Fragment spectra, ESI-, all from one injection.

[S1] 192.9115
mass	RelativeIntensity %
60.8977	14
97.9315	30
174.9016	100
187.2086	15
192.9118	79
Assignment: Reads as inorganic or metal-containing ion. Retention 16.6 min. Energy setting: 77.

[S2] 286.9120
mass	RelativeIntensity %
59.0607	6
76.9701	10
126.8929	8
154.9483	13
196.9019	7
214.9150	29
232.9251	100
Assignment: Reads as inorganic or metal-containing ion. A better scan would help confirm this. Retention 16.6 min. Energy setting: 77.

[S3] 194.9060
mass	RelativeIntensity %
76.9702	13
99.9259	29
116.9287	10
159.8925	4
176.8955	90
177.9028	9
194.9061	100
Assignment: Reads as inorganic or metal-containing ion. Retention 16.6 min. Energy setting: 77.

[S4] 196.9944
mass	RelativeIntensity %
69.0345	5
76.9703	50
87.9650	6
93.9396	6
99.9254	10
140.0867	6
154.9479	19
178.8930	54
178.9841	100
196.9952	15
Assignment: Reads as inorganic or metal-containing ion. Retention 16.6 min. Energy setting: 77.

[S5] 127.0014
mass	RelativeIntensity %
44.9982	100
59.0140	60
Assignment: Probably not a sample metabolite as such: salt cluster ion, C3H4O4Na-. Retention 16.6 min. Energy setting: 77.

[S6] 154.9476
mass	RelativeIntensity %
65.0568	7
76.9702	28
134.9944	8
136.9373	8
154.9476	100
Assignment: Losses from the precursor: H2O to 136.9373. Best ion formula, uncertain: C2H3O4S2-. A better scan would help confirm this. The spectrum may be mixed. Retention 16.6 min. Energy setting: 77.

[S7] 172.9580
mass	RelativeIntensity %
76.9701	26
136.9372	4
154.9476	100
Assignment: Losses from the precursor: H2O to 154.9476. Best ion formula, uncertain: C2H5O5S2-. This ion alone may not settle the call. Retention 16.6 min. Energy setting: 77.

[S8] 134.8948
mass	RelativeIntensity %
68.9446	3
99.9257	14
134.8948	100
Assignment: Reads as inorganic or metal-containing ion. A better scan would help confirm this. Retention 16.6 min. Energy setting: 77.

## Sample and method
Organism or sample type: Escherichia coli
Acquired on: Thermo Orbitrap Exploris 240
Preparation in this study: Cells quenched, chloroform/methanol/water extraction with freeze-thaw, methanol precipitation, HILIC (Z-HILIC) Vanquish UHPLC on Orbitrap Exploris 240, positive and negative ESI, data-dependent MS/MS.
Time: 0 h
Material: bacterial cell pellet
Strain: clinical isolate
Dose: 4x MIC
Title: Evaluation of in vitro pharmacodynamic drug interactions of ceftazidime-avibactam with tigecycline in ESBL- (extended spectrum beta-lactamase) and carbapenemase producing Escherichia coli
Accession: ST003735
